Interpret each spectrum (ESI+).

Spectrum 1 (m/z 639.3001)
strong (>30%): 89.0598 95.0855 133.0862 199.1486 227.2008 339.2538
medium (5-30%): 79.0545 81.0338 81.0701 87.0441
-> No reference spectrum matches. Candidate ion formulas, none certain: C32H47O13+ (96% of fragment height). The first would be C32H46O13 as [M+H]+. Assuming C32H47O13+: main product ions: 339.2538 C20H35O4+, 227.2008 C14H27O2+, 199.1486 C15H19+, 95.0855 C7H11+, 89.0598 C4H9O2+, 87.0441 C4H7O2+, 81.0701 C6H9+, 81.0338 C5H5O+, 79.0545 C6H7+. tR 6.1 min.

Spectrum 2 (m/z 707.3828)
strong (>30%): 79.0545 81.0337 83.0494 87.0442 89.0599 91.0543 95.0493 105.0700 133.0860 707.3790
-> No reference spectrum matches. Candidate ion formulas, none certain: C34H59O15+ (100% of fragment height). Fragments with one fitting formula: 105.0700 C8H9+, 95.0493 C6H7O+, 91.0543 C7H7+, 89.0599 C4H9O2+, 87.0442 C4H7O2+, 83.0494 C5H7O+, 81.0337 C5H5O+, 79.0545 C6H7+. Commonly read as 91.0543 (benzyl or tropylium), 89.0599 (polyethylene glycol unit), though other structures fit. tR 6.1 min.

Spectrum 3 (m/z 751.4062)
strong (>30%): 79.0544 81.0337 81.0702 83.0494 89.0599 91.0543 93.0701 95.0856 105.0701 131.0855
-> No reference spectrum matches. Candidate ion formulas, none certain: C43H59O11+ (100% of fragment height); C31H63N2O18+ (100% of fragment height). The first would be C43H58O11 as [M+H]+. Assuming C43H59O11+: fragment formulas: 131.0855 C10H11+, 105.0701 C8H9+, 95.0856 C7H11+, 93.0701 C7H9+, 91.0543 C7H7+, 83.0494 C5H7O+, 81.0702 C6H9+, 81.0337 C5H5O+, 79.0544 C6H7+. tR 6.1 min.

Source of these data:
Acquired on: Q Exactive
Run type: blank
Method: C18 RP-UHPLC Q Exactive positive
Title: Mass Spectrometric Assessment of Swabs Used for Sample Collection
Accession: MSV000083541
